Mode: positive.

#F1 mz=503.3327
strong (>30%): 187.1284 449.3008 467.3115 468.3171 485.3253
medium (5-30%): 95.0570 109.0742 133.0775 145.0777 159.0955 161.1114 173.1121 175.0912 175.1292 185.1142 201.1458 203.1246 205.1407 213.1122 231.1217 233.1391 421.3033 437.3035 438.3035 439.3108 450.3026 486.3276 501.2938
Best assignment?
Mass differences fit 2 H2O to 467.3115, 3 H2O to 449.3008. No formula scored well. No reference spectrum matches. Elutes at 4.1 min.

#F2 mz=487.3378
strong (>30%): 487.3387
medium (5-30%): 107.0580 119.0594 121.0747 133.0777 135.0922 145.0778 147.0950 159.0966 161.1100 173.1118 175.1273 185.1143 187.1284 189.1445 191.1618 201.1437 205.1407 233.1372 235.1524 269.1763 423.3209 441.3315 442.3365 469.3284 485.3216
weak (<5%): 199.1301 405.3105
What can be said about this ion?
Mass differences fit CH2O2 to 441.3315, CH2O2 + H2O to 423.3209. No formula scored well. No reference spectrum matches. Elutes at 4.4 min.

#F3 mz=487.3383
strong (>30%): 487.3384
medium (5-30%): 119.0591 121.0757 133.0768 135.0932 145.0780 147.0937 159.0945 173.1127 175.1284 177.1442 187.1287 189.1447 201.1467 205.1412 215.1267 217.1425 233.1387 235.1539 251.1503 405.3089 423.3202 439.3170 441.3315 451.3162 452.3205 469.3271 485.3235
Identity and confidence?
Mass differences fit H2O to 469.3271, 2 H2O to 451.3162, CH2O2 to 441.3315, CH2O2 + H2O to 423.3202. By mass alone: 121.0757 C7H9N2+. No formula scored well. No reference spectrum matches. Elutes at 4.6 min.

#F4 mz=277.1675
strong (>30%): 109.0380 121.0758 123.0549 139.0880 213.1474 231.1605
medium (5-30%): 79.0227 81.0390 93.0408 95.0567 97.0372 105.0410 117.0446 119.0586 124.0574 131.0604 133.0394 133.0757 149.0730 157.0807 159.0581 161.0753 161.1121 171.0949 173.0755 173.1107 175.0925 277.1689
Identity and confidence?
Mass differences fit CH2O2 to 231.1605. By mass alone: 133.0757 C8H9N2+, 131.0604 C8H7N2+, 123.0549 C6H7N2O+, 121.0758 C7H9N2+, 117.0446 C7H5N2+. No formula scored well. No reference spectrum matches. Elutes at 4.0 min.

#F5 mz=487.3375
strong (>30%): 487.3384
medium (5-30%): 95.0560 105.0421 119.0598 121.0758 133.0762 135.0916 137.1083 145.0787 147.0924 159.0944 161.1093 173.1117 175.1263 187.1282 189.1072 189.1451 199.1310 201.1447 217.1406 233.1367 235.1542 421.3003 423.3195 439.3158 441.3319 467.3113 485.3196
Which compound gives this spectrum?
Mass differences fit CH2O2 to 441.3319, CH2O2 + H2O to 423.3195. By mass alone: 135.0916 C8H11N2+, 133.0762 C8H9N2+, 121.0758 C7H9N2+. No formula scored well. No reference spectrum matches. Elutes at 4.4 min.

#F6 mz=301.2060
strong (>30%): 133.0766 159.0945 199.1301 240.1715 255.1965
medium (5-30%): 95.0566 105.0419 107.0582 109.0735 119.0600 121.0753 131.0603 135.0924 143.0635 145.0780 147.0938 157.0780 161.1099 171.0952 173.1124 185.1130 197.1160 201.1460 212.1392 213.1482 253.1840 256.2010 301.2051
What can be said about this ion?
No formula scored well. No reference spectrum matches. Elutes at 4.6 min.

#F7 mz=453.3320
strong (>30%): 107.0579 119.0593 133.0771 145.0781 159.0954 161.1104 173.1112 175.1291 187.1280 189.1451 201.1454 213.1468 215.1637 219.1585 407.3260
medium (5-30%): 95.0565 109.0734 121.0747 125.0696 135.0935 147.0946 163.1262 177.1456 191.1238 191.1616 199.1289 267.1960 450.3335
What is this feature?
Mass differences fit CH2O2 to 407.3260. No formula scored well. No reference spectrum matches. Elutes at 4.6 min.

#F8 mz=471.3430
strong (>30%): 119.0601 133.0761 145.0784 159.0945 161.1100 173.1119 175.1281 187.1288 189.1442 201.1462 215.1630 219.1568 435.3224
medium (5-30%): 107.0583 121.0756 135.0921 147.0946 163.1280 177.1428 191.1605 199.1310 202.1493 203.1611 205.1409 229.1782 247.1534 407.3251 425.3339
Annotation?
Mass differences fit CH2O2 + H2O to 407.3251. By mass alone: 135.0921 C8H11N2+, 133.0761 C8H9N2+, 121.0756 C7H9N2+, 119.0601 C7H7N2+. No formula scored well. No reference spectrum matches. Elutes at 4.6 min.

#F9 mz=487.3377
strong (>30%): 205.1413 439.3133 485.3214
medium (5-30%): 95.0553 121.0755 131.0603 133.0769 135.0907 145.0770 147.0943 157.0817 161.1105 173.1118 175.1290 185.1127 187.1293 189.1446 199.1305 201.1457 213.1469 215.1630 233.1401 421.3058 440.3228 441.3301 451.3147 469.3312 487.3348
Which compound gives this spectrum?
Mass differences fit 2 H2O to 451.3147, CH2O2 to 441.3301. By mass alone: 131.0603 C8H7N2+. No formula scored well. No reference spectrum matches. Elutes at 4.5 min.

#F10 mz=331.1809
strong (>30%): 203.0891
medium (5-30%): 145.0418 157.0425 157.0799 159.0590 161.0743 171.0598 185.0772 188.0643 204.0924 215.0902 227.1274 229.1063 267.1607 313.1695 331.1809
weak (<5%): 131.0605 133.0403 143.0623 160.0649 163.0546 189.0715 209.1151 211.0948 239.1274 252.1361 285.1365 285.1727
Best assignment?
Mass differences fit H2O to 313.1695. Ranked ion formulas (unconfirmed): C14H27N4O3S+, score 0.10. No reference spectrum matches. Elutes at 4.0 min.

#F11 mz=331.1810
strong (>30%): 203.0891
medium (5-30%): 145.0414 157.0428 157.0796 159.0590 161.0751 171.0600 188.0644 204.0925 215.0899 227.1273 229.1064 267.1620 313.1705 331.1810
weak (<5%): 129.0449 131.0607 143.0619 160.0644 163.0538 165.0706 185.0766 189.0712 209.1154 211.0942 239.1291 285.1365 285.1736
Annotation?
Ranked ion formulas (unconfirmed): C14H27N4O3S+, score 0.09. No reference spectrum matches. Elutes at 4.0 min.

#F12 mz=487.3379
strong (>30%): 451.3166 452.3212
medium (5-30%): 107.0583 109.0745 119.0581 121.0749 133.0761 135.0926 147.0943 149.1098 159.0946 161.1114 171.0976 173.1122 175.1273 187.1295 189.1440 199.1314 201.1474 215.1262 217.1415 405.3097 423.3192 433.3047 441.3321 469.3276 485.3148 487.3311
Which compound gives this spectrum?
Mass differences fit 2 H2O to 451.3166, CH2O2 to 441.3321. By mass alone: 133.0761 C8H9N2+. No formula scored well. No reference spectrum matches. Elutes at 4.5 min.

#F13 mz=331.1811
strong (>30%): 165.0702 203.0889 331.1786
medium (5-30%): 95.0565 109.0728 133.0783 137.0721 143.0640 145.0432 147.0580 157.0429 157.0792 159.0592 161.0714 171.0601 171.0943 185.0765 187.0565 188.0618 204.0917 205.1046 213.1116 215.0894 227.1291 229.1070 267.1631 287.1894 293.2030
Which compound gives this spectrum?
Mass differences fit CO2 to 287.1894. By mass alone: 165.0702 C13H9+. Ranked ion formulas (unconfirmed): C14H27N4O3S+, score 0.40. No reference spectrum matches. Elutes at 4.0 min.

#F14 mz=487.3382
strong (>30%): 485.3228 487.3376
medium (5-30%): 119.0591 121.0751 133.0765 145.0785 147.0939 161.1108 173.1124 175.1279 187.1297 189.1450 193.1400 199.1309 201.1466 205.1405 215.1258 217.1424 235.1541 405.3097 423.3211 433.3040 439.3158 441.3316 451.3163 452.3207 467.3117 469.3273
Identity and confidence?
Mass differences fit H2O to 469.3273, 2 H2O to 451.3163, CH2O2 to 441.3316. By mass alone: 133.0765 C8H9N2+. No formula scored well. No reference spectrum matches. Elutes at 4.6 min.

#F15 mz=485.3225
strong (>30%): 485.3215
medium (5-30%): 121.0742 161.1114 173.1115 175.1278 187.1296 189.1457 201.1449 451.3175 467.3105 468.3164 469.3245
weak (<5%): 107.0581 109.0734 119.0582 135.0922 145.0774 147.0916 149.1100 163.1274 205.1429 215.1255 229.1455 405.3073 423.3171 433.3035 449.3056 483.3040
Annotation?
Mass differences fit H2O to 467.3105. By mass alone: 147.0916 C9H11N2+. No formula scored well. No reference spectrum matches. Elutes at 4.7 min.

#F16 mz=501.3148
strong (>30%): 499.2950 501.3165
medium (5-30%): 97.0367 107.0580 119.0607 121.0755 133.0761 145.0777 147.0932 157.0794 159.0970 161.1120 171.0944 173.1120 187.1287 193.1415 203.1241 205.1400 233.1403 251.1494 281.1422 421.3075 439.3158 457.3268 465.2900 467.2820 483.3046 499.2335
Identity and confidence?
By mass alone: 133.0761 C8H9N2+, 119.0607 C7H7N2+. No formula scored well. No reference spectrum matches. Elutes at 3.8 min.

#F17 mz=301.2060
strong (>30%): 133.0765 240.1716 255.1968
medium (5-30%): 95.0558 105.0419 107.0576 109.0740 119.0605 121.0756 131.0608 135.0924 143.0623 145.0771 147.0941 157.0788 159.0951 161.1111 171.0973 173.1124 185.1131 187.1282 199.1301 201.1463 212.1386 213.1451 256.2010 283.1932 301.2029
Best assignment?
No formula scored well. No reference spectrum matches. Elutes at 4.6 min.

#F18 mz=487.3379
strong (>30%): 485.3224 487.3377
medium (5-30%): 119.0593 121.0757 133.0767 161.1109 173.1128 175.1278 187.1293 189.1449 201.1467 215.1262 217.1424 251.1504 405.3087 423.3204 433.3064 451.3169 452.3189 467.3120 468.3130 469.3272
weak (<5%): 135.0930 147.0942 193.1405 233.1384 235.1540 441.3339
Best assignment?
Mass differences fit 2 H2O to 451.3169. By mass alone: 121.0757 C7H9N2+. Ranked ion formulas (unconfirmed): C25H47N2O7+, score 0.38. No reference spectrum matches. Elutes at 4.6 min.

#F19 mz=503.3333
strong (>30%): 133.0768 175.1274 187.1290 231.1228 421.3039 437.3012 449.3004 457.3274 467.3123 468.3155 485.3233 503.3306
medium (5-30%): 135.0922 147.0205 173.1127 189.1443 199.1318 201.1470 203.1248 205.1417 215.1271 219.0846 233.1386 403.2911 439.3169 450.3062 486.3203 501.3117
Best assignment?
Mass differences fit 2 H2O to 467.3123, CH2O2 to 457.3274, 3 H2O to 449.3004, CH2O2 + H2O to 439.3169. Ranked ion formulas (unconfirmed): C25H47N2O8+, score 0.69. The first would be C25H46N2O8 as [M+H]+. If C25H47N2O8+: assigned ions: 485.3233 C25H45N2O7+, 467.3123 C25H43N2O6+, 457.3274 C24H45N2O6+, 449.3004 C25H41N2O5+, 439.3169 C24H43N2O5+, 437.3012 C24H41N2O5+, 233.1386 C11H21O5+, 231.1228 C11H19O5+, 215.1271 C11H19O4+, 135.0922 C8H11N2+, 133.0768 C8H9N2+. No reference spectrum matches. Elutes at 4.1 min.

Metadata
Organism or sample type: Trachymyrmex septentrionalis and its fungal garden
Instrument: impact HD
Run details: material: fungus garden; extract: dichloromethane:methanol 2:1; latitude and longitude as deposited: 34.59 N, 78.45 W
Dataset: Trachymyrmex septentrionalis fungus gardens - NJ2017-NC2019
Keywords: Trachymyrmex septentrionalis, Fungus garden, Fungus-growing ants
MassIVE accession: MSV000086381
